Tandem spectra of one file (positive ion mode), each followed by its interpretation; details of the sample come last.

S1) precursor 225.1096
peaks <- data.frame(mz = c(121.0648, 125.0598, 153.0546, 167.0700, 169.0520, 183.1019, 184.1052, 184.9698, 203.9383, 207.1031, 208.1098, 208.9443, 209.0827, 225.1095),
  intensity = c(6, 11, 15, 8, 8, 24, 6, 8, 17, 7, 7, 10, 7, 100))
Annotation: Ion C10H18NaO4+, likely [M+Na]+ of C10H18O4; structure open. RT 50 s.

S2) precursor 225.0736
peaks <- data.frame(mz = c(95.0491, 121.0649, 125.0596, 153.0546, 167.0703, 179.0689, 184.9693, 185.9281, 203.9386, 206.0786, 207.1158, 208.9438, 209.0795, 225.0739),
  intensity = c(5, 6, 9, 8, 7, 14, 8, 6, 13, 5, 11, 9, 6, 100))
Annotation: Best ion formula, uncertain: C9H14NaO5+. Another ion of the same compound would help confirm this. RT 44 s.

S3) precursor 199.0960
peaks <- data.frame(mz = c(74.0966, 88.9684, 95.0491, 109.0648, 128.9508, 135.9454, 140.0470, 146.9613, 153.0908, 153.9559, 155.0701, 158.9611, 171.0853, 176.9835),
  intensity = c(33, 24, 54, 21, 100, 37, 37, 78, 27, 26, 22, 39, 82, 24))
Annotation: Ion C10H15O4+, likely [M+H]+ of C10H14O4; structure open. Much of the strong signal is not assigned to this ion. RT 52 s.

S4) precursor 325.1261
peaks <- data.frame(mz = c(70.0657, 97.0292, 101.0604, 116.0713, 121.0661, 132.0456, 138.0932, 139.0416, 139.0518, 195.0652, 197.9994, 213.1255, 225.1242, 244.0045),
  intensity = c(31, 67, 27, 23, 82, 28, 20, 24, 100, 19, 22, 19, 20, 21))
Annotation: Low-mass fragments fit 116.0713 C5H10NO2+, 70.0657 C4H8N+. RT 44 s.

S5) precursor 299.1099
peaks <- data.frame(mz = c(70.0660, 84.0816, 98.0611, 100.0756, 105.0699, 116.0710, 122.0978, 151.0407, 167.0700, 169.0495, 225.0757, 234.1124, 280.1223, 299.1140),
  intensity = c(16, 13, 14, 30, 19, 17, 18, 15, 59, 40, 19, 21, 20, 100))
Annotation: Low-mass fragments fit 122.0978 C8H12N+, 116.0710 C5H10NO2+, 84.0816 C5H10N+, 70.0660 C4H8N+. RT 33 s.

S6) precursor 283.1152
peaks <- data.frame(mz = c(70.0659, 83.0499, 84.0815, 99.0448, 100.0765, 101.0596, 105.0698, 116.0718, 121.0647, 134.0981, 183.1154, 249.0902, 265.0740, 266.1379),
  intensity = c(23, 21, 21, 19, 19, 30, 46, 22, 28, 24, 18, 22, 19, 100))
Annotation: Low-mass fragments fit 116.0718 C5H10NO2+, 84.0815 C5H10N+, 70.0659 C4H8N+. RT 33 s.

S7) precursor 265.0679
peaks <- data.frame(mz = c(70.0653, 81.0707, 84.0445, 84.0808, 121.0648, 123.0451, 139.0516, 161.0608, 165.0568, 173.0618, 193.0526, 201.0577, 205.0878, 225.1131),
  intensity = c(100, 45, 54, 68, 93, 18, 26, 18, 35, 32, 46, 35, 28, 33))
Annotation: Low-mass fragments fit 84.0808 C5H10N+, 81.0707 C6H9+, 70.0653 C4H8N+. Formula candidates: C9H17N2O3S2+ (82% of fragment height). RT 55 s.

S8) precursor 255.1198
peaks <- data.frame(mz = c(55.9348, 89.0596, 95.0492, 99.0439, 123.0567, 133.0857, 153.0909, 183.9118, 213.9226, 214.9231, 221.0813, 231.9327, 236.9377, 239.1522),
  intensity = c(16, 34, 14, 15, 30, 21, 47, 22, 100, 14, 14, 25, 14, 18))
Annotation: Best ion formula, uncertain: C13H19O5+. The call may need more than this one scan. RT 58 s.

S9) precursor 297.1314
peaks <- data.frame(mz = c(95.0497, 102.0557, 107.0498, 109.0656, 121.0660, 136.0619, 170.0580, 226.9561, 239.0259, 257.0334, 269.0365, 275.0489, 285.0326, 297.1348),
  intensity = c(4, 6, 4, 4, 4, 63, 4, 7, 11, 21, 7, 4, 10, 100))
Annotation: Low-mass fragments fit 102.0557 C4H8NO2+. RT 46 s.

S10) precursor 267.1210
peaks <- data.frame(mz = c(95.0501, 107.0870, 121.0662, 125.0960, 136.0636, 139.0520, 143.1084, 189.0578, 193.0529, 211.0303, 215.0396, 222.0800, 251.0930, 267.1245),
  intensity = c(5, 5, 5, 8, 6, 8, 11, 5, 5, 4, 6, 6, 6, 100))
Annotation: Low-mass fragments fit 107.0870 C8H11+. RT 49 s.

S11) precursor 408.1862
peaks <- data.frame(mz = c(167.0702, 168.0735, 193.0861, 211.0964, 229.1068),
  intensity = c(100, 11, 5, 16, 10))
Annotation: [M+NH4]+ of C17H26O10; a weak lead is COc1cc(CC(O)CO)cc(OC)c1OC1OC(CO)C(O)C(O)C1O or something close to it. RT 37 s.
Assigned peaks: m/z 229.1068 C11H17O5+ loss of C6H13NO5; m/z 211.0964 C11H15O4+ loss of C6H15NO6; m/z 193.0861 C11H13O3+; m/z 167.0702 C9H11O3+
Structure candidates for C17H26O10 [M+NH4]+, most likely first: 53% COc1cc(CC(O)CO)cc(OC)c1OC1OC(CO)C(O)C(O)C1O; 10% Todatriol glucoside, COc1cc(CC(O)COC2OC(CO)C(O)C(O)C2O)cc(O)c1OC; 6% COc1cc(CC(O)COC2OC(CO)C(O)C(O)C2O)cc(OC)c1O; 31% none of these

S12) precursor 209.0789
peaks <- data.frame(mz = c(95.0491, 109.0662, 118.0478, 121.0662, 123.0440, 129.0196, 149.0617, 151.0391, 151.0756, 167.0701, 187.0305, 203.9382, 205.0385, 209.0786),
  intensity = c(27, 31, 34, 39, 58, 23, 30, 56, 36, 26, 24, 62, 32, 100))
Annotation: Best ion formula, uncertain: C11H13O4+. RT 50 s.
Assigned peaks: m/z 209.0786 C11H13O4+ precursor; m/z 167.0701 C9H11O3+ loss of C2H2O; m/z 151.0756 C9H11O2+ loss of C2H2O2; m/z 151.0391 C8H7O3+ loss of C3H6O; m/z 129.0196 C5H5O4+ loss of C6H8; m/z 123.0440 C7H7O2+ loss of C4H6O2; m/z 121.0662 C8H9O+ loss of C3H4O3; m/z 109.0662 C7H9O+ loss of C4H4O3; m/z 95.0491 C6H7O+ loss of C5H6O3

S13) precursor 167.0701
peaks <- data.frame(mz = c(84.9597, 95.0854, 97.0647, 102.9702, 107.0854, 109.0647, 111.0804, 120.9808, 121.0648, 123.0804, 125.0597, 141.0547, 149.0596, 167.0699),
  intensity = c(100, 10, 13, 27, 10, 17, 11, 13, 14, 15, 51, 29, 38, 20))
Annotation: Ion C9H11O3+, likely [M+H]+ of C9H10O3; structure open. RT 53 s.
Assigned peaks: m/z 167.0699 C9H11O3+ precursor; m/z 149.0596 C9H9O2+ loss of H2O; m/z 141.0547 C7H9O3+ loss of C2H2; m/z 125.0597 C7H9O2+ loss of C2H2O; m/z 121.0648 C8H9O+ loss of CH2O2; m/z 111.0804 C7H11O+ loss of C2O2; m/z 109.0647 C7H9O+ loss of C2H2O2; m/z 97.0647 C6H9O+ loss of C3H2O2; m/z 95.0854 C7H11+ loss of C2O3
Structure candidates for C9H10O3 [M+H]+, most likely first: 6% 3-phenyllactic acid, O=C(O)C(O)Cc1ccccc1; 4% 3-[5-(hydroxymethyl)furan-2-yl]-2-methylprop-2-enal, CC(C=O)=Cc1ccc(CO)o1; 90% none of these

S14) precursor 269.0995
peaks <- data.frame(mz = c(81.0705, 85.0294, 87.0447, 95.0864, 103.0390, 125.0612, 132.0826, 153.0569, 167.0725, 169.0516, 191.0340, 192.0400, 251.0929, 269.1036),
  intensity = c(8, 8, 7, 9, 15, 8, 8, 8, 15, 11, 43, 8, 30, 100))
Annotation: Low-mass fragments fit 125.0612 C7H9O2+, 103.0390 C4H7O3+, 95.0864 C7H11+, 87.0447 C4H7O2+, 85.0294 C4H5O2+, 81.0705 C6H9+. RT 41 s.

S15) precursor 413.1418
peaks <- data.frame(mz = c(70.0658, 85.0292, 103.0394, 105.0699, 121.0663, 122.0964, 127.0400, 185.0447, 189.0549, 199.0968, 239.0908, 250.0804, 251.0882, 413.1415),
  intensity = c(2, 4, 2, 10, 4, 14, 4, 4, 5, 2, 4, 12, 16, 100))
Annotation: Neutral losses: C6H10O5 to 251.0882. Low-mass fragments fit 85.0292 C4H5O2+, 70.0658 C4H8N+. RT 34 s.

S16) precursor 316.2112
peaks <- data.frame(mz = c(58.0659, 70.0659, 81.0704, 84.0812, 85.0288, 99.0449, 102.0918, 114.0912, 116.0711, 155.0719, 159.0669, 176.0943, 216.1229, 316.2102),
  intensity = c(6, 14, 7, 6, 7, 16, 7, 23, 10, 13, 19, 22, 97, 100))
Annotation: Ion C16H30NO5+, likely [M+H]+ of C16H29NO5; structure open. RT 55 s.
Assigned peaks: m/z 316.2102 C16H30NO5+ precursor; m/z 216.1229 C10H18NO4+ loss of C6H12O; m/z 116.0711 C5H10NO2+; m/z 114.0912 C6H12NO+; m/z 102.0918 C5H12NO+; m/z 99.0449 C5H7O2+; m/z 85.0288 C4H5O2+; m/z 84.0812 C5H10N+; m/z 81.0704 C6H9+; m/z 70.0659 C4H8N+; m/z 58.0659 C3H8N+
Structure candidates for C16H29NO5 [M+H]+, most likely first: 38% COC(=O)CCC(=O)OCCN1C(C)(C)CC(O)CC1(C)C; 25% C=C(CC(=O)OC)OOCCN1C(C)(C)CC(O)CC1(C)C; 37% none of these

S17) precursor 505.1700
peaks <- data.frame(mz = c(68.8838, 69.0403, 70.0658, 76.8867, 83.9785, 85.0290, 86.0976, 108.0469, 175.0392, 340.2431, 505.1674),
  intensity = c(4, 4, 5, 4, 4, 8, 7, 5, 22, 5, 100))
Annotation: Low-mass fragments fit 86.0976 C5H12N+, 85.0290 C4H5O2+, 70.0658 C4H8N+. RT 37 s.

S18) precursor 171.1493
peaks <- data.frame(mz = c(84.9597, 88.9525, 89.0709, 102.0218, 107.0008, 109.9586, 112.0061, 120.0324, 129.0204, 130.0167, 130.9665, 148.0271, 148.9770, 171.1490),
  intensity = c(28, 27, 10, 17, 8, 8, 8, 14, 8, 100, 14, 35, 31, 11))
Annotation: Composition C9H19N2O+; not identified further. A better scan would help confirm this. Much of the strong signal is not assigned to this ion. RT 13 s.

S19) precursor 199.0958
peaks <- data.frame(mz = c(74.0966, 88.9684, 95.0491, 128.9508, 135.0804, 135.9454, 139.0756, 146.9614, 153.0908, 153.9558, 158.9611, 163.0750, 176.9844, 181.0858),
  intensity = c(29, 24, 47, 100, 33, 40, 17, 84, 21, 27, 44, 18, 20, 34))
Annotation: Ion C10H15O4+, likely [M+H]+ of C10H14O4; structure open. Much of the strong signal is not assigned to this ion. RT 62 s.

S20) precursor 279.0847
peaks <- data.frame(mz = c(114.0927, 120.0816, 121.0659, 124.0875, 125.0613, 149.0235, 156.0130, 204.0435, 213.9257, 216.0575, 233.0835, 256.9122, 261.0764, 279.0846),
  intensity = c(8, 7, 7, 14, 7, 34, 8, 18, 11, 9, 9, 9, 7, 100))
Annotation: Low-mass fragments fit 125.0613 C7H9O2+, 114.0927 C6H12NO+. RT 56 s.

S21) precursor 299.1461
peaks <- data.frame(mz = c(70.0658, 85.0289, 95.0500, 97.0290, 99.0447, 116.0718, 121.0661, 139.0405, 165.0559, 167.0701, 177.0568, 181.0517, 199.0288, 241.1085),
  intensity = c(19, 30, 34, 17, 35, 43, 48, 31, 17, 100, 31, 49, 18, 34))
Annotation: Low-mass fragments fit 116.0718 C5H10NO2+, 85.0289 C4H5O2+, 70.0658 C4H8N+. RT 38 s.

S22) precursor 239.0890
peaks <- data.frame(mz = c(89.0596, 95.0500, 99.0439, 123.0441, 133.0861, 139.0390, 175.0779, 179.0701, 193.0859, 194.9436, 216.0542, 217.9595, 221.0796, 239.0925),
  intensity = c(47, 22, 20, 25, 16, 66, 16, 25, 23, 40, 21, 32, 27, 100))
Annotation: Neutral losses: H2O to 221.0796. Low-mass fragments fit 89.0596 C4H9O2+. RT 58 s.

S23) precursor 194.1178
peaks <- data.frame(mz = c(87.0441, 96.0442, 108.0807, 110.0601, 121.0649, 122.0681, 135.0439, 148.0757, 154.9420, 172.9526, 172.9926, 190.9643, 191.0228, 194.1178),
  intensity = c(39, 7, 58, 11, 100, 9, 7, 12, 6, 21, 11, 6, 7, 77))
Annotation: Ion C11H16NO2+, likely [M+H]+ of C11H15NO2; structure open. RT 24 s.
Assigned peaks: m/z 194.1178 C11H16NO2+ precursor; m/z 148.0757 C9H10NO+ loss of C2H6O; m/z 135.0439 C8H7O2+ loss of C3H9N; m/z 121.0649 C8H9O+ loss of C3H7NO; m/z 110.0601 C6H8NO+ loss of C5H8O; m/z 108.0807 C7H10N+ loss of C4H6O2; m/z 96.0442 C5H6NO+ loss of C6H10O; m/z 87.0441 C4H7O2+ loss of C7H9N

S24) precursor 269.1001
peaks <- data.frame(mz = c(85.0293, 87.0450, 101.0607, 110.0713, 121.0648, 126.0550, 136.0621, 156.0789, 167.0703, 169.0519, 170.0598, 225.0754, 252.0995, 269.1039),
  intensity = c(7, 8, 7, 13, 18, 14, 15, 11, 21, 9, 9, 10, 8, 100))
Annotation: Low-mass fragments fit 87.0450 C4H7O2+, 85.0293 C4H5O2+. RT 31 s.

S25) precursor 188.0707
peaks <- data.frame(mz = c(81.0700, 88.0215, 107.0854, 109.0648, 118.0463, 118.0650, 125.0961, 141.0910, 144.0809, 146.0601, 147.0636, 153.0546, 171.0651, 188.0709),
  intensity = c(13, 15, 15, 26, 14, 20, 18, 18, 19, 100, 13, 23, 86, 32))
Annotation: Best ion formula, uncertain: C11H10NO2+. RT 51 s.

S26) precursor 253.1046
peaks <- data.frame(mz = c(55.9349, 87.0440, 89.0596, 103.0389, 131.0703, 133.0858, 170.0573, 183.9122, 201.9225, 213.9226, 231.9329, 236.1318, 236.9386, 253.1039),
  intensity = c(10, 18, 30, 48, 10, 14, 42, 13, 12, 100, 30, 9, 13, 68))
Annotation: Best ion formula, uncertain: C11H18NaO5+. The call may need more than this one scan. RT 47 s.

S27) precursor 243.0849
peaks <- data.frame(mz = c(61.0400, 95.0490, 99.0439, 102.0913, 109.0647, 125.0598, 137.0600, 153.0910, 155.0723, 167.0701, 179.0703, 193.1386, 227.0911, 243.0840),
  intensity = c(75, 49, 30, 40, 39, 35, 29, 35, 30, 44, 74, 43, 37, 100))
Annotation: Ion C11H15O6+, likely [M+H]+ of C11H14O6; structure open. A better scan would help confirm this. RT 43 s.
Assigned peaks: m/z 243.0840 C11H15O6+ precursor; m/z 179.0703 C10H11O3+ loss of CH2O2 + H2O; m/z 167.0701 C9H11O3+ loss of C2H4O3; m/z 153.0910 C9H13O2+ loss of C2H2O4; m/z 137.0600 C8H9O2+ loss of C3H6O4; m/z 125.0598 C7H9O2+ loss of C4H6O4; m/z 109.0647 C7H9O+ loss of C4H6O5; m/z 99.0439 C5H7O2+ loss of C6H8O4; m/z 95.0490 C6H7O+ loss of C5H8O5
Structure candidates for C11H14O6 [M+H]+, most likely first: 35% 2,3-dihydroxy-1-(4-hydroxy-3,5-dimethoxyphenyl)propan-1-one, COc1cc(C(=O)C(O)CO)cc(OC)c1O; 3% methyl 2-hydroxy-2-(4-hydroxy-3,5-dimethoxyphenyl)acetate, COC(=O)C(O)c1cc(OC)c(O)c(OC)c1; 62% none of these

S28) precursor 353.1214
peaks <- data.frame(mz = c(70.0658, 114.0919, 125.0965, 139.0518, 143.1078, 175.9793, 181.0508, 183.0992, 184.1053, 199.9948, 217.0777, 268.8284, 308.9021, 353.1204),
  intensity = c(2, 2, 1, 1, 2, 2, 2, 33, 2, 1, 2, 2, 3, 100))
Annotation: [M+Na]+ of C15H22O8; probably COc1cc(CCO)ccc1OC1OC(CO)C(O)C(O)C1O or a near isomer. Class: Organooxygen compounds. Another ion of the same compound would help confirm this. RT 53 s.
Assigned peaks: m/z 353.1204 C15H22NaO8+ precursor; m/z 183.0992 C8H16NaO3+ loss of C7H6O5; m/z 181.0508 C9H9O4+ loss of C6H13NaO4; m/z 143.1078 C8H15O2+

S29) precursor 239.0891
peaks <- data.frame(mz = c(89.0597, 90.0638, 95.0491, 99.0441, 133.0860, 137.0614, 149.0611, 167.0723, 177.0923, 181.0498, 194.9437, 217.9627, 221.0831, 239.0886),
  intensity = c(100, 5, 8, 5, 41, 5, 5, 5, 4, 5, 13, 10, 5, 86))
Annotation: Low-mass fragments fit 89.0597 C4H9O2+. Formula candidates: C12H15O5+ (70% of fragment height). RT 46 s.

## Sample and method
Organism: Homo sapiens
Instrument: Q Exactive
Study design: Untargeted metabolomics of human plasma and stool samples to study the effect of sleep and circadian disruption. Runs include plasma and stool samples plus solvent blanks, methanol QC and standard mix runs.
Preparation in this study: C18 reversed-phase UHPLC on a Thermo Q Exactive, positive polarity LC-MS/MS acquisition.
Method: C18 RP-UHPLC, positive mode, Q Exactive
Material: feces
Dataset: ONR HumanStudy
Keywords: Sleep
